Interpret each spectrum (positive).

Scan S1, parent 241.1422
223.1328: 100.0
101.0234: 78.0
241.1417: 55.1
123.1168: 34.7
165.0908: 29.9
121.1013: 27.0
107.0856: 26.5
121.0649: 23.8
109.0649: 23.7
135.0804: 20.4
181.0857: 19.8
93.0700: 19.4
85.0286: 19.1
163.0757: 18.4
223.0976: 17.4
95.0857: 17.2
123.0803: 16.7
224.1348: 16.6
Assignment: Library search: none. Formula: undetermined. Low-mass fragments fit 123.1168 C9H15+, 121.1013 C9H13+, 107.0856 C8H11+, 101.0234 C4H5O3+, 95.0857 C7H11+, 93.0700 C7H9+, 85.0286 C4H5O2+. Observed at 268 s.

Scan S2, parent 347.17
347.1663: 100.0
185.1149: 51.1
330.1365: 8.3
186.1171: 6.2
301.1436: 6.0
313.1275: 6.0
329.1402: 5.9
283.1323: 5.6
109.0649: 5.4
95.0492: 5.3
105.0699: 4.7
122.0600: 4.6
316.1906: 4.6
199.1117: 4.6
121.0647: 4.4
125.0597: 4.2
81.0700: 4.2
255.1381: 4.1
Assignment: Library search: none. Formula: undetermined. Low-mass fragments fit 105.0699 C8H9+, 81.0700 C6H9+. Observed at 273 s.

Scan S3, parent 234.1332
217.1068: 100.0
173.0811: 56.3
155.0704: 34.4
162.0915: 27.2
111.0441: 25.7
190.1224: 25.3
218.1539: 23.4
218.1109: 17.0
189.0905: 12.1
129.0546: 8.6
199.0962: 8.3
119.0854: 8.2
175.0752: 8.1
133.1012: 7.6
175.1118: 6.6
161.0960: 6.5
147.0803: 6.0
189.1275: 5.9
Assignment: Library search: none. Formula: undetermined. Low-mass fragments fit 133.1012 C10H13+. Observed at 280 s.

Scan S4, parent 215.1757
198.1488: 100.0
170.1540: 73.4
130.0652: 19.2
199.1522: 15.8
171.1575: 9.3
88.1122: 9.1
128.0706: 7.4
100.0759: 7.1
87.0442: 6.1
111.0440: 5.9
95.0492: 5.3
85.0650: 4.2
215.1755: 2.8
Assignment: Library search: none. Formula: undetermined. Low-mass fragments fit 88.1122 C5H14N+, 87.0442 C4H7O2+. Observed at 289 s.

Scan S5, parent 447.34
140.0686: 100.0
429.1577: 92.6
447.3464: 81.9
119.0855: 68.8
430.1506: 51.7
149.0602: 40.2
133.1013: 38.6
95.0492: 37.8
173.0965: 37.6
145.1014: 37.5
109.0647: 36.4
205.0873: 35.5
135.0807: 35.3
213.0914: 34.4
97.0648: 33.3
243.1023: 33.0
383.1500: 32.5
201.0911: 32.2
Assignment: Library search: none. Formula: undetermined. Low-mass fragments fit 145.1014 C11H13+, 133.1013 C10H13+, 119.0855 C9H11+. Observed at 294 s.

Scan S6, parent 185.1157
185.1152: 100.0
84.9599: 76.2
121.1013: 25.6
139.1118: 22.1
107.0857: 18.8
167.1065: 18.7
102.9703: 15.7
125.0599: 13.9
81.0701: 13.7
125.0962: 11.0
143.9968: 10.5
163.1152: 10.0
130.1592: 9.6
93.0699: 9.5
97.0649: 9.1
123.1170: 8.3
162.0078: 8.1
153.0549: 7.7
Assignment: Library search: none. Formula: undetermined. Low-mass fragments fit 123.1170 C9H15+, 121.1013 C9H13+, 107.0857 C8H11+, 93.0699 C7H9+, 81.0701 C6H9+. Observed at 304 s.

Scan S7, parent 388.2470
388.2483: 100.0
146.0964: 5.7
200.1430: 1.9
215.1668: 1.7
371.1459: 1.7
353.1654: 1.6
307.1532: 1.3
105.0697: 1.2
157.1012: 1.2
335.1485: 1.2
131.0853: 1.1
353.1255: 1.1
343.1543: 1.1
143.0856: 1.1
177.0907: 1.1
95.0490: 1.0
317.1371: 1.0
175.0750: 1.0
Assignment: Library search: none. Formula: undetermined. Low-mass fragments fit 157.1012 C12H13+, 146.0964 C10H12N+, 143.0856 C11H11+. Observed at 315 s.

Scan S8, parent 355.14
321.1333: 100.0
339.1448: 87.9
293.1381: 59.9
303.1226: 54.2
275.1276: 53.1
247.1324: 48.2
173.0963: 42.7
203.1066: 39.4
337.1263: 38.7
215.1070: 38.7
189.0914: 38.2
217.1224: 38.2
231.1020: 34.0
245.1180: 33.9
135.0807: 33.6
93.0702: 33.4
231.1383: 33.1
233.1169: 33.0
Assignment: Reads as calcium adduct ion (CaC14H28O6Na+). Observed at 318 s.

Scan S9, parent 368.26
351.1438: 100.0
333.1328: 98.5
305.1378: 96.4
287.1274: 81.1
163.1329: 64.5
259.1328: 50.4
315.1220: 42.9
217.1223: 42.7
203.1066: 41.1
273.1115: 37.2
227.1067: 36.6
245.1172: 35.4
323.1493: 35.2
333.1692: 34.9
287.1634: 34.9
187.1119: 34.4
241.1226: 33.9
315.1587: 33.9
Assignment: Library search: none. Formula: undetermined. Low-mass fragments fit 163.1329 C8H19O3+. Observed at 324 s.

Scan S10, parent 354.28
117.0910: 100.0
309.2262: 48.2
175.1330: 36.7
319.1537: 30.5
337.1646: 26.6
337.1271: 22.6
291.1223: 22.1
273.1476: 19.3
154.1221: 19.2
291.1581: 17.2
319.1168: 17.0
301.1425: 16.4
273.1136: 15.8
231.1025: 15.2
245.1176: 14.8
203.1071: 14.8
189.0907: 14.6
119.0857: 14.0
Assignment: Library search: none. Formula: undetermined. Low-mass fragments fit 119.0857 C9H11+. Observed at 326 s.

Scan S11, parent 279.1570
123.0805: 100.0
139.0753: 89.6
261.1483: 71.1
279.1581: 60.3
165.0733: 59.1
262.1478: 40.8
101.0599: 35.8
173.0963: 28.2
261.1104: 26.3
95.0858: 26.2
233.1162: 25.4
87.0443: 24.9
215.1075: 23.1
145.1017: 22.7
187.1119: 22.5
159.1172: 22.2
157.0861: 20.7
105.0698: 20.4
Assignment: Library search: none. Formula: undetermined. Low-mass fragments fit 159.1172 C12H15+, 105.0698 C8H9+, 95.0858 C7H11+, 87.0443 C4H7O2+. Observed at 328 s.

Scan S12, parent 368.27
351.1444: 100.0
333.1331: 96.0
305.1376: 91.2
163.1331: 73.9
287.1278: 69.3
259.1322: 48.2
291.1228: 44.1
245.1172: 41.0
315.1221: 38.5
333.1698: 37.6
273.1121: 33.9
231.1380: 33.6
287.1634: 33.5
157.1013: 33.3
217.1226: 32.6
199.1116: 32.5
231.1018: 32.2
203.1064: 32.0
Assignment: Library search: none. Formula: undetermined. Low-mass fragments fit 163.1331 C8H19O3+, 157.1013 C12H13+. Observed at 330 s.

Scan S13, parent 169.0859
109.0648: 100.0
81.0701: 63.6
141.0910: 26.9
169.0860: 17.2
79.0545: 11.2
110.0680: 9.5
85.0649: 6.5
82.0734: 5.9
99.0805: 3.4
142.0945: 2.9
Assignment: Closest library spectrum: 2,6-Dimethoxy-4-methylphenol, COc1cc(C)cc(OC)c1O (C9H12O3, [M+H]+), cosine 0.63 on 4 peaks; too weak to name it. Formula: undetermined. Low-mass fragments fit 81.0701 C6H9+, 79.0545 C6H7+. Observed at 348 s.

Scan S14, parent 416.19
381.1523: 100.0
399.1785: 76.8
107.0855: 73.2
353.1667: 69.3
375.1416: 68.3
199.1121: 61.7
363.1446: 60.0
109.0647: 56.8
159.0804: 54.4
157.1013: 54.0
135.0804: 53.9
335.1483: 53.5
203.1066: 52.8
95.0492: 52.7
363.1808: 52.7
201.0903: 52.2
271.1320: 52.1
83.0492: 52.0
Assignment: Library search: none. Formula: undetermined. Low-mass fragments fit 157.1013 C12H13+, 107.0855 C8H11+. Observed at 361 s.

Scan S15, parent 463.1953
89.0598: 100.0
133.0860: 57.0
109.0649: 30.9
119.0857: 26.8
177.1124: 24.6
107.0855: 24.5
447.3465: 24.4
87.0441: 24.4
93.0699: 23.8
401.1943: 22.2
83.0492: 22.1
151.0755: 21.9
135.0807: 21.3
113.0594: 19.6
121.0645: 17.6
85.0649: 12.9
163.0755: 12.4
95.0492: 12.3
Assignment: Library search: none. Formula: undetermined. Low-mass fragments fit 119.0857 C9H11+, 107.0855 C8H11+, 93.0699 C7H9+, 89.0598 C4H9O2+, 87.0441 C4H7O2+. Observed at 363 s.

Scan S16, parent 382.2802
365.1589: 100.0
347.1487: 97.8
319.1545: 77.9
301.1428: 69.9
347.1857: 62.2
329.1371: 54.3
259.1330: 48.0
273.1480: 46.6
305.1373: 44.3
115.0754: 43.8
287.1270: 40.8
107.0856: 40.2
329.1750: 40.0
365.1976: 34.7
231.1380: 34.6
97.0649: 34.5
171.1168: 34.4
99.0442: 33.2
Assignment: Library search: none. Formula: undetermined. Low-mass fragments fit 107.0856 C8H11+. Observed at 381 s.

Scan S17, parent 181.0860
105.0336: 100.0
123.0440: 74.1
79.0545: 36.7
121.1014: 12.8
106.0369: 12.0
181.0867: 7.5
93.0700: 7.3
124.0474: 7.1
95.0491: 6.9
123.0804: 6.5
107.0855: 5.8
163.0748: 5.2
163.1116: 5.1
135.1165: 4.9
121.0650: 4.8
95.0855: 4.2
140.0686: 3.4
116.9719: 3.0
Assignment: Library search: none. Formula: undetermined. Low-mass fragments fit 121.1014 C9H13+, 107.0855 C8H11+, 93.0700 C7H9+, 79.0545 C6H7+. Observed at 382 s.

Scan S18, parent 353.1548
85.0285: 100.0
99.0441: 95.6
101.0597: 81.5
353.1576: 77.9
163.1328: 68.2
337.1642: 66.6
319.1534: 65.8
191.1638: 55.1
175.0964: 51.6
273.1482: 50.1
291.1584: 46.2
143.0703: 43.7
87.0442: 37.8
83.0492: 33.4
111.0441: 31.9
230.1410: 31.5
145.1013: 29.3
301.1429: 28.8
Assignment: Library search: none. Formula: undetermined. Low-mass fragments fit 163.1328 C8H19O3+, 145.1013 C11H13+, 87.0442 C4H7O2+, 85.0285 C4H5O2+. Observed at 383 s.

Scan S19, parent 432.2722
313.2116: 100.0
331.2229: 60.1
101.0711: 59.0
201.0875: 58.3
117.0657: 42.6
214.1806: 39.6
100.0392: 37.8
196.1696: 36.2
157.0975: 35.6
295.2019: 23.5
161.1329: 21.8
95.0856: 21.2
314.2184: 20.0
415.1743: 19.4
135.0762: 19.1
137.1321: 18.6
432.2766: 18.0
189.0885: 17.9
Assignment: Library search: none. Formula: undetermined. Low-mass fragments fit 161.1329 C12H17+, 101.0711 C4H9N2O+, 100.0392 C4H6NO2+, 95.0856 C7H11+. Observed at 385 s.

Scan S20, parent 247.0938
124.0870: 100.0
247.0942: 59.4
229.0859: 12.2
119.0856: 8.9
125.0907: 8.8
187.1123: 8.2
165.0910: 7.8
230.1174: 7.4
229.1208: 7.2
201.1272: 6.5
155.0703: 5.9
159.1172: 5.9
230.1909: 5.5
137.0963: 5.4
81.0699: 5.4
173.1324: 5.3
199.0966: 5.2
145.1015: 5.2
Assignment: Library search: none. Formula: undetermined. Low-mass fragments fit 145.1015 C11H13+, 119.0856 C9H11+, 81.0699 C6H9+. Observed at 386 s.

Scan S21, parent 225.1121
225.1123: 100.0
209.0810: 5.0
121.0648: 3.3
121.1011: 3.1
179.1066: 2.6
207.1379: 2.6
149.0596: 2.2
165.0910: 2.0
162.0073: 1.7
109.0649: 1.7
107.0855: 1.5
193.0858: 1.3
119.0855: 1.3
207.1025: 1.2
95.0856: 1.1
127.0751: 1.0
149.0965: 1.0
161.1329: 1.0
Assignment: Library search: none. Formula: undetermined. Low-mass fragments fit 121.1011 C9H13+, 119.0855 C9H11+, 107.0855 C8H11+, 95.0856 C7H11+. Observed at 387 s.

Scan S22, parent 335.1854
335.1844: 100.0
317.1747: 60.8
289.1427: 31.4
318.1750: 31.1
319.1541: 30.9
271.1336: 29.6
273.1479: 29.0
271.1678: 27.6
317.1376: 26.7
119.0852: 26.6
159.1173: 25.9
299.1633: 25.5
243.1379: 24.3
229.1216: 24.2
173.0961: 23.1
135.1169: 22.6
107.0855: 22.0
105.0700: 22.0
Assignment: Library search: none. Formula: undetermined. Low-mass fragments fit 159.1173 C12H15+, 135.1169 C10H15+, 107.0855 C8H11+, 105.0700 C8H9+. Observed at 393 s.

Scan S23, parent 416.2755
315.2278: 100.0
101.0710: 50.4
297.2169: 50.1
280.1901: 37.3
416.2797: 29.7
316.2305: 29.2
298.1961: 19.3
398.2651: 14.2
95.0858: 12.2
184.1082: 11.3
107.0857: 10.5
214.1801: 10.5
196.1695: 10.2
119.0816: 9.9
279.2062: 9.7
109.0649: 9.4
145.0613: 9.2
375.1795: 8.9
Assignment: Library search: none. Formula: undetermined. Low-mass fragments fit 107.0857 C8H11+, 101.0710 C4H9N2O+, 95.0858 C7H11+. Observed at 394 s.

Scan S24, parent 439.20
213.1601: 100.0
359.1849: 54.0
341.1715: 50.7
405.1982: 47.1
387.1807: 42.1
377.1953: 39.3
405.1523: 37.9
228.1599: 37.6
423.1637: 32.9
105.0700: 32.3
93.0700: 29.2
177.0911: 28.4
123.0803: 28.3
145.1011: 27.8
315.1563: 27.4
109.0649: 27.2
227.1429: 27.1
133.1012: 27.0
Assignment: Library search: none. Formula: undetermined. Low-mass fragments fit 145.1011 C11H13+, 133.1012 C10H13+, 105.0700 C8H9+, 93.0700 C7H9+. Observed at 395 s.

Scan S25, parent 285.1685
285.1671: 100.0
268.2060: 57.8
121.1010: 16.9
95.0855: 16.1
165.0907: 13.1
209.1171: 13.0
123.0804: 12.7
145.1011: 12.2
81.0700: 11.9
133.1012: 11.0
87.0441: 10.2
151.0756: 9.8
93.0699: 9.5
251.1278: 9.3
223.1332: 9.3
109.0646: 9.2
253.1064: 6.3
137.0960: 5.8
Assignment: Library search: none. Formula: undetermined. Low-mass fragments fit 145.1011 C11H13+, 133.1012 C10H13+, 95.0855 C7H11+, 93.0699 C7H9+, 87.0441 C4H7O2+, 81.0700 C6H9+. Observed at 402 s.

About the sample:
Source given for the study: environmental samples
Acquired on: Q Exactive
Preparation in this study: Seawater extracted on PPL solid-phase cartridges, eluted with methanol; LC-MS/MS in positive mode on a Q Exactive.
Material: seawater dissolved organic matter
Method: positive mode
Extract: PPL solid-phase extraction
Data set: Marine DOM Hawaii K-Bay Survey
Tags: DOM, K-Bay, Hawaii, Environmental Metabolomics
Accession: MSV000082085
